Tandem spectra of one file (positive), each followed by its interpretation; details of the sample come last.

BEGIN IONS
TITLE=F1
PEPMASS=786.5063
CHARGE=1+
55.055 8 C4H7+
67.055 32 C5H7+
69.071 9 C5H9+
79.055 37 C6H7+
81.071 28 C6H9+
91.055 41 C7H7+
93.070 48 C7H9+
95.086 24 C7H11+
105.070 23 C8H9+
107.086 22 C8H11+
109.102 8 C8H13+
117.070 14 C9H9+
119.086 19 C9H11+
121.101 14 C9H13+
129.070 7 C10H9+
131.086 19 C10H11+
133.101 13 C10H13+
143.086 6 C11H11+
145.101 11 C11H13+
184.073 10
645.488 100
786.506 98 C45H73NO8P+ precursor
END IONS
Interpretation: Composition C45H73NO8P+; not identified further. Estimated probability 1.00. Observed at 16.3 min.

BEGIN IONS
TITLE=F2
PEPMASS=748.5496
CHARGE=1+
60.082 2
86.097 12 C5H12N+
125.000 4 C2H6O4P+
184.073 100
390.275 2
748.547 46 C40H79NO9P+ precursor
END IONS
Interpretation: Probably PC 32:1;O, C40H78NO9P, as [M+H]+. Estimated probability 0.81. Observed at 16.3 min.

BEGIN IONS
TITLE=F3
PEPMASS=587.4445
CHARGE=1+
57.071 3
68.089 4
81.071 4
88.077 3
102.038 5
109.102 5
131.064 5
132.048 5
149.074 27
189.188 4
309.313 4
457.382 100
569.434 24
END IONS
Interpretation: Candidate ion formulas, none certain: C32H63N2O5S+ 0.22. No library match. Observed at 16.4 min.

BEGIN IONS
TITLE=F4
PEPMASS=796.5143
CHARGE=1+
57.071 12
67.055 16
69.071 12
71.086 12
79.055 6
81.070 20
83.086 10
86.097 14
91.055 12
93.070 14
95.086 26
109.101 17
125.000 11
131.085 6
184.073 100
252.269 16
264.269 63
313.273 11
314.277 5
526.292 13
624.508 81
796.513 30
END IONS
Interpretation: By mass alone: 131.085 C10H11+, 109.101 C8H13+, 95.086 C7H11+, 93.070 C7H9+, 91.055 C7H7+, 86.097 C5H12N+, 83.086 C6H11+, 81.070 C6H9+, 79.055 C6H7+, 71.086 C5H11+, 69.071 C5H9+, 67.055 C5H7+, 57.071 C4H9+. No formula scored well. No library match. Observed at 16.4 min.

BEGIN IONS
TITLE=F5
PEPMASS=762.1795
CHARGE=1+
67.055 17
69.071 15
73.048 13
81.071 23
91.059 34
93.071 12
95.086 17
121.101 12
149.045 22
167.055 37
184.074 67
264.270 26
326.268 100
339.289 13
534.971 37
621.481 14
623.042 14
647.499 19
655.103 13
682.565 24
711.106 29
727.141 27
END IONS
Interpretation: By mass alone: 149.045 C5H9O5+, 121.101 C9H13+, 95.086 C7H11+, 93.071 C7H9+, 81.071 C6H9+, 69.071 C5H9+, 67.055 C5H7+. No formula scored well. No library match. Observed at 16.4 min.

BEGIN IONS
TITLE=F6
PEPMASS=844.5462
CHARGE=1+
67.055 15 C5H7+
69.071 11 C5H9+
79.055 14 C6H7+
81.071 16 C6H9+
83.086 11 C6H11+
86.097 12 C5H12N+
91.055 14 C7H7+
93.070 17 C7H9+
95.086 17 C7H11+
97.102 6 C7H13+
98.061 28 C5H8NO+
105.070 8 C8H9+
107.086 7 C8H11+
109.102 6 C8H13+
119.086 7 C9H11+
121.102 6 C9H13+
131.086 8 C10H11+
184.073 100
339.288 9 C19H40NaO3+
649.519 34
826.593 8
844.547 85 C46H80NNaO9P+ precursor
END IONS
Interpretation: Tentative composition C46H80NNaO9P+. Another ion of the same compound would help confirm this. Estimated probability 0.56. Observed at 16.4 min.

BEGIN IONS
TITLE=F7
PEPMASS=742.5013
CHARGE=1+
55.019 9 C3H3O+
57.071 12 C4H9+
67.055 9 C5H7+
71.086 11 C5H11+
79.055 8 C6H7+
81.071 14 C6H9+
93.070 11 C7H9+
95.086 17 C7H11+
97.102 7 C7H13+
99.044 9 C5H7O2+
107.086 7 C8H11+
109.101 13 C8H13+
113.060 12 C6H9O2+
149.132 8 C11H17+
184.073 38
262.253 31 C18H32N+
282.279 12 C18H36NO+
395.316 32 C24H43O4+
562.515 8
601.480 16
724.576 20
742.504 100 C40H73NO9P+ precursor
END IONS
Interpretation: Tentative composition C40H73NO9P+. Estimated probability 0.58. Observed at 16.4 min.

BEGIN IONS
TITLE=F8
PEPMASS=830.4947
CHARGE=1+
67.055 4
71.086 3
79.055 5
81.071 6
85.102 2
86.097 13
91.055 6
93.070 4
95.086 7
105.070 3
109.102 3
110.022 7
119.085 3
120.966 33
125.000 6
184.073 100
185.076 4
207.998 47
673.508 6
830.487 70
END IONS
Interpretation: By mass alone: 95.086 C7H11+, 91.055 C7H7+, 86.097 C5H12N+, 81.071 C6H9+. No formula scored well. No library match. Observed at 16.4 min.

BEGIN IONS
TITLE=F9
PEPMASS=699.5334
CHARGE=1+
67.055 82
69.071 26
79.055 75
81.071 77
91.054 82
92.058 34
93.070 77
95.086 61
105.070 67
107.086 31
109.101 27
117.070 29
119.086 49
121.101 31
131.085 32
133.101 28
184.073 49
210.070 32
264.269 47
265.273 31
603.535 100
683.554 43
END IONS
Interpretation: By mass alone: 133.101 C10H13+, 121.101 C9H13+, 119.086 C9H11+, 117.070 C9H9+, 109.101 C8H13+, 107.086 C8H11+, 105.070 C8H9+, 95.086 C7H11+, 93.070 C7H9+, 91.054 C7H7+, 81.071 C6H9+, 79.055 C6H7+, 69.071 C5H9+, 67.055 C5H7+. Often a marker: 91.054 (benzyl or tropylium); isomers are possible. No formula scored well. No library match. Observed at 16.4 min.

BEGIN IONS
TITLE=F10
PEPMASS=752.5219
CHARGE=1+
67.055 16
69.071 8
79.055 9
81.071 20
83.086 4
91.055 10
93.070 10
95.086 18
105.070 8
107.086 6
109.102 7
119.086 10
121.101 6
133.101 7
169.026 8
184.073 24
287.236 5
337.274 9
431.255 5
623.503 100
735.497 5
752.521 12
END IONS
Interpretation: Tentative composition C42H75NO8P+. Observed at 16.4 min.

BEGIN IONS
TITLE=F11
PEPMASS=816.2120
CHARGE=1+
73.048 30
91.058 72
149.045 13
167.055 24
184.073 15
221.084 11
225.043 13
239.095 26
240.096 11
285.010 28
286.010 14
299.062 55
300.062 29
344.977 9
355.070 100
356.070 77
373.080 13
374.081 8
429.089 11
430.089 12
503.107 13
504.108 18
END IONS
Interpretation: Likely siloxane background ion. Estimated probability 0.95. Observed at 16.4 min.

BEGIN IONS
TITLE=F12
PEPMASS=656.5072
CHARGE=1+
57.071 3
71.086 3
133.065 3
161.060 19 C10H9O2+
179.070 16 C10H11O3+
189.055 11 C11H9O3+
197.081 5 C10H13O4+
207.065 32
225.076 100 C11H13O5+
243.086 4
355.212 19 C19H31O6+
467.337 46 C27H47O6+
579.463 34 C35H63O6+
639.482 6
656.506 6 C37H70NO8+ precursor
END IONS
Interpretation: Likely formula C37H66O8 ([M+NH4]+, ion C37H70NO8+). Estimated probability 0.78. Observed at 16.4 min.

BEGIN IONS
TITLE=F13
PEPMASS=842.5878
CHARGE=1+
60.082 3
81.070 3
86.097 15 C5H12N+
125.000 7 C2H6O4P+
155.011 4
184.073 100
287.236 2
313.273 2
314.276 3
625.510 3
808.581 2
824.575 9
842.591 23 C46H85NO10P+ precursor
END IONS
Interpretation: Tentatively the lipid PC 38:4;O2 (C46H84NO10P, [M+H]+). Estimated probability 0.66. Observed at 16.5 min.

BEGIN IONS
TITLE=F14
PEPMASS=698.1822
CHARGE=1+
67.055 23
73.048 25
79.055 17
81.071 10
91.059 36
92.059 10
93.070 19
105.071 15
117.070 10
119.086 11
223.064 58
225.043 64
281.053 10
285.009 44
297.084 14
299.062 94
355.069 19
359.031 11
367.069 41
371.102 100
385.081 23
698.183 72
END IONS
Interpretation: By mass alone: 119.086 C9H11+, 117.070 C9H9+, 105.071 C8H9+, 93.070 C7H9+, 81.071 C6H9+, 79.055 C6H7+, 67.055 C5H7+. No formula scored well. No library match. Observed at 16.5 min.

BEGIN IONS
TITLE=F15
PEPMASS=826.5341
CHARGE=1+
67.055 8 C5H7+
71.086 8 C5H11+
81.071 11 C6H9+
83.086 4
85.102 3
86.097 23 C5H12N+
93.070 4
95.086 11 C7H11+
97.102 3
109.102 4
121.102 3
125.001 4
146.982 13 C2H5NaO4P+
184.073 100
185.077 6
285.242 29 C17H33O3+
339.291 17 C21H39O3+
549.489 36
567.500 17
746.577 9
792.549 6
808.582 6
END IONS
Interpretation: Tentative composition C46H78NNaO8P+. A better scan would help confirm this. Estimated probability 0.87. Observed at 16.5 min.

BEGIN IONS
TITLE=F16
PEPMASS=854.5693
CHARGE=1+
60.082 3
86.097 17 C5H12N+
125.000 8
184.073 100
854.569 40 C48H82NNaO8P+ precursor
END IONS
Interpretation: Tentative composition C48H82NNaO8P+. Another ion of the same compound would help confirm this. Estimated probability 0.88. Observed at 16.5 min.

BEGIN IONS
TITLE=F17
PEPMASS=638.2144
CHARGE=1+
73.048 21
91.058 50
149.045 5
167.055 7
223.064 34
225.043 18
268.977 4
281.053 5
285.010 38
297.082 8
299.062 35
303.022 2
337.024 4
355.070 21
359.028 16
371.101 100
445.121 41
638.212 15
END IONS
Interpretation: Likely siloxane background ion. A better scan would help confirm this. Estimated probability 0.93. Observed at 16.5 min.

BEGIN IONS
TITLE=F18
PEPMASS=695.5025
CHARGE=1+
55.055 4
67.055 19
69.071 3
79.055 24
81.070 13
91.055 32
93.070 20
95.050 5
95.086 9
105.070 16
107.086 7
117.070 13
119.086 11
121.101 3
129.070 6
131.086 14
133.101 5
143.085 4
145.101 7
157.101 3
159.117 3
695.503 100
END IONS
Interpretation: Candidate ion formulas, none certain: C47H67O4+ 0.57. Top candidate: [M+H]+ of C47H66O4. Under C47H67O4+: peaks explained: 159.117 C12H15+, 157.101 C12H13+, 145.101 C11H13+, 143.085 C11H11+, 133.101 C10H13+, 131.086 C10H11+, 129.070 C10H9+, 121.101 C9H13+, 119.086 C9H11+, 117.070 C9H9+, 107.086 C8H11+, 105.070 C8H9+, 95.086 C7H11+, 95.050 C6H7O+, 93.070 C7H9+, 91.055 C7H7+, 81.070 C6H9+, 79.055 C6H7+, 69.071 C5H9+, 67.055 C5H7+, 55.055 C4H7+. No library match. Observed at 16.5 min.

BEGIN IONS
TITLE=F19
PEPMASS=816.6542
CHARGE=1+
60.045 6 C2H6NO+
67.055 7 C5H7+
81.071 12 C6H9+
83.086 8 C6H11+
86.097 5 C5H12N+
95.086 18 C7H11+
97.102 8 C7H13+
109.102 12 C8H13+
123.117 6 C9H15+
184.073 26
254.284 5
264.269 19 C18H34N+
266.284 17 C18H36N+
284.295 26
325.310 27
339.289 11
363.289 8
600.568 5
618.579 7
636.591 40
654.603 100 C40H80NO5+
798.647 12 C46H88NO9+
END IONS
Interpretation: Probably HexCer 40:1;O4, C46H89NO10, as [M+H]+. Estimated probability 0.89. Observed at 16.5 min.

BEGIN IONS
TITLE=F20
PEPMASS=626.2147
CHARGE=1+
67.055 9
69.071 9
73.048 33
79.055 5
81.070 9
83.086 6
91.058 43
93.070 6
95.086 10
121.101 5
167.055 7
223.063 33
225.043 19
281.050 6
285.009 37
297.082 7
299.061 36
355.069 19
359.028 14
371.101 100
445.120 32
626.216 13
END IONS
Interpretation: Likely siloxane background ion. Estimated probability 0.95. Observed at 16.5 min.

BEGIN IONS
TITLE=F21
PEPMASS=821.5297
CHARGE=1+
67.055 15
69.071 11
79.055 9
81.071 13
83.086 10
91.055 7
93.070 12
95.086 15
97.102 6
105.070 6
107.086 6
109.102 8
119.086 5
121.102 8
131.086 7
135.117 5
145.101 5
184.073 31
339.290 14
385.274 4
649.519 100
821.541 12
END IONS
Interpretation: By mass alone: 135.117 C10H15+, 131.086 C10H11+, 121.102 C9H13+, 119.086 C9H11+, 109.102 C8H13+, 107.086 C8H11+, 105.070 C8H9+, 97.102 C7H13+, 95.086 C7H11+, 93.070 C7H9+, 91.055 C7H7+, 83.086 C6H11+, 81.071 C6H9+, 79.055 C6H7+, 69.071 C5H9+, 67.055 C5H7+. No formula scored well. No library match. Observed at 16.5 min.

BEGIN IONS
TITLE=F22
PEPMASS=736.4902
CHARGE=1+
57.071 24 C4H9+
67.055 21 C5H7+
69.071 10 C5H9+
71.086 19 C5H11+
79.055 16 C6H7+
81.071 22 C6H9+
85.102 12 C6H13+
91.055 22 C7H7+
93.070 18 C7H9+
95.086 27 C7H11+
105.070 11 C8H9+
107.086 8 C8H11+
109.101 13 C8H13+
117.070 10 C9H9+
119.086 11 C9H11+
129.070 5 C10H9+
131.086 13 C10H11+
133.101 6 C10H13+
145.101 6 C11H13+
184.073 7
595.472 100
736.490 84 C41H71NO8P+ precursor
END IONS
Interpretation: Composition C41H71NO8P+; not identified further. Class: Glycerophospholipids. Estimated probability 1.00. Observed at 16.5 min.

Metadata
Organism or sample type: Mus musculus
Acquired on: Q Exactive
Material: whole brain
Genotype: wild type
Extract: chloroform lipid extract, 3x diluted
Method: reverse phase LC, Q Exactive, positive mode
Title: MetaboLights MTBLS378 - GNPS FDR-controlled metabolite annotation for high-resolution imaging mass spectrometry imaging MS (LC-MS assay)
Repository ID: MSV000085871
